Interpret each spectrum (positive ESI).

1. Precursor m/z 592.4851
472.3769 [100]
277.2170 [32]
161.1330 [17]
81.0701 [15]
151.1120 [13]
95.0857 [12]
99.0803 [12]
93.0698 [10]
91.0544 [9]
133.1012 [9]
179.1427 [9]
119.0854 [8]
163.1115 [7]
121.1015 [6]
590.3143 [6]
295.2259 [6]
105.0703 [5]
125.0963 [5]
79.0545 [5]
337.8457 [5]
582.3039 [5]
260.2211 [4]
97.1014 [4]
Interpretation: By mass alone: 161.1330 C12H17+, 133.1012 C10H13+, 121.1015 C9H13+, 119.0854 C9H11+, 105.0703 C8H9+, 95.0857 C7H11+, 93.0698 C7H9+, 91.0544 C7H7+, 81.0701 C6H9+, 79.0545 C6H7+. No confident formula. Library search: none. RT 10.3 min.

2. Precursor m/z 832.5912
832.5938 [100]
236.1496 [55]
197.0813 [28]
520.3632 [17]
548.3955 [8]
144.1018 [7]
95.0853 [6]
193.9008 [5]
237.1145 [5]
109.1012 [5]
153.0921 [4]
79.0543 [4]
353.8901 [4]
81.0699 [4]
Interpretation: By mass alone: 153.0921 C9H13O2+, 109.1012 C8H13+, 95.0853 C7H11+, 81.0699 C6H9+, 79.0543 C6H7+. No confident formula. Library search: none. RT 10.4 min.

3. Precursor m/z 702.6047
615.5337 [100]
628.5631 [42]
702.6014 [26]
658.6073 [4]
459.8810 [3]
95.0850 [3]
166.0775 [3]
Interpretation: Candidate ion formulas, none certain: C44H80NO5+, score 0.56. If C44H80NO5+: assigned ions: 628.5631 C41H74NO3+, 615.5337 C40H71O4+. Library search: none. RT 10.4 min.

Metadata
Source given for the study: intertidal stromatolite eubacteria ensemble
Instrument: Q Exactive
Preparation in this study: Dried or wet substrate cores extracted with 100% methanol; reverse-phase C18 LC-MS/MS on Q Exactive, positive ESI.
Sample metadata: setting: Middle of pool; extract: methanol (100%); core depth: top; time: day 1; material: stromatolite substrate core; method: C18 reverse phase, positive ESI, Q Exactive
Data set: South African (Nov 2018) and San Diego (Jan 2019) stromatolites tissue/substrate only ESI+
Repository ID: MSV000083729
